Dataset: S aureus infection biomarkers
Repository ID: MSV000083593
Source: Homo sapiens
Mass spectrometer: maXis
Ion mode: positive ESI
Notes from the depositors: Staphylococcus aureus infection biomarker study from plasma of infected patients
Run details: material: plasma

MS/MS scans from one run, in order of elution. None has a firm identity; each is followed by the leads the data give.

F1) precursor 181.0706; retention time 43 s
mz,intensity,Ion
85.040,51,C3H5N2O+ (loss of C4H4N2O)
97.967,68,
108.056,177,C5H6N3+ (loss of C2H3NO2)
109.040,244,C5H5N2O+ (loss of C2H4N2O)
109.056,89,
110.071,347,C5H8N3+ (loss of C2HNO2)
113.031,180,
120.044,104,
122.057,291,
123.040,575,
124.043,57,
135.065,142,C6H7N4+ (loss of CH2O2)
137.080,88,C6H9N4+ (loss of CO2)
138.064,1000,C6H8N3O+ (loss of HNCO)
139.062,100,
148.035,121,
163.059,311,C7H7N4O+ (loss of H2O)
181.070,771,precursor
-> [M+H]+ of C7H8N4O2, probably Theobromine, Cn1cnc2c1c(=O)[nH]c(=O)n2C. Likely class: Imidazopyrimidines.
Possible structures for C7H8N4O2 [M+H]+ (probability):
Theobromine, Cn1cnc2c1c(=O)[nH]c(=O)n2C, p=0.87
not listed, p=0.13

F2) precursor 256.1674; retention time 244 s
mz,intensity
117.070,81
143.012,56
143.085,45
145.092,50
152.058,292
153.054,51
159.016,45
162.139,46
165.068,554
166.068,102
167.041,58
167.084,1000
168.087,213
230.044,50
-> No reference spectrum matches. Tentative formulas, best first: C17H22NO+ 0.26; C10H27NO4P+ 0.09.

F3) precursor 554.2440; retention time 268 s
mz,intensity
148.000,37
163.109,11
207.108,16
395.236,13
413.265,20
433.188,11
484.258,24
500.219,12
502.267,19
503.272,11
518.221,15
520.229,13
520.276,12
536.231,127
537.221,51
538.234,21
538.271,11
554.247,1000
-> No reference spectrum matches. Tentative formulas, best first: C31H35F3N3OS+ 0.44. Mass differences fit H2O to 536.231, 2 H2O to 518.221.

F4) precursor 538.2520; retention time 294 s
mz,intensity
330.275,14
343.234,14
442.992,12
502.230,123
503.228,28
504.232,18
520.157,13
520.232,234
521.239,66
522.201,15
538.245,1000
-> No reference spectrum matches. Tentative formulas, best first: C23H40NO13+ 0.11. Mass differences fit 2 H2O to 502.230.

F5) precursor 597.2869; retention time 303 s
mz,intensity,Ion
126.022,28,
152.057,79,
153.067,28,
161.134,34,
165.066,64,C8H9N2O2+
167.085,1000,
168.093,34,
184.074,54,
189.158,42,C9H21N2O2+
201.166,30,
208.067,51,
215.178,37,
339.266,56,
354.171,38,
464.229,29,
464.283,335,
465.280,156,
466.284,52,
-> Likely taurodeoxycholic acid 3-sulfate, CC(CCC(=O)NCCS(=O)(=O)O)C1CCC2C3CCC4CC(OS(=O)(=O)O)CCC4(C)C3CC(O)C12C or a close isomer (C26H45NO9S2, [M+NH4]+). Likely class: Steroids and steroid derivatives. Another ion of the same compound would help confirm this.

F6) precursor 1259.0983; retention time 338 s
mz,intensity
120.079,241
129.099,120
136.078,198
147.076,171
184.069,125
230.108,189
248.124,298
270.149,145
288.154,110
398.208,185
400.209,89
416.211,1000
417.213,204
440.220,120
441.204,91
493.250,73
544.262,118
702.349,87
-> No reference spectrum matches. No formula scored well.

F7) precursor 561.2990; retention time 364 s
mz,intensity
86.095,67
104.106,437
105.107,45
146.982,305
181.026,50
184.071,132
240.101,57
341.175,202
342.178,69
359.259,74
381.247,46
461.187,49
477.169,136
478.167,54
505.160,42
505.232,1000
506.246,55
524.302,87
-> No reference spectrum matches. No formula scored well. Mass differences fit C4H8 to 505.232. By mass alone: 104.106 C5H14NO+, 86.095 C5H12N+.

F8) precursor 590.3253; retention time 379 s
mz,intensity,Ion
86.095,29,
104.105,302,C5H14NO+
105.108,22,
146.982,218,
184.072,29,
385.275,70,
407.257,50,
408.270,23,
487.230,36,
531.252,1000,C27H41NaO7P+ (loss of C3H9N)
532.252,255,
533.253,53,
-> Tentatively the lipid LPC 22:6 (C30H50NO7P, [M+Na]+).

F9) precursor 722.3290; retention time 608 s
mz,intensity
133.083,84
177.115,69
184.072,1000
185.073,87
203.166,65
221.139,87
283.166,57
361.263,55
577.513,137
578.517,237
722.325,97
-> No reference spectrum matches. No formula scored well.
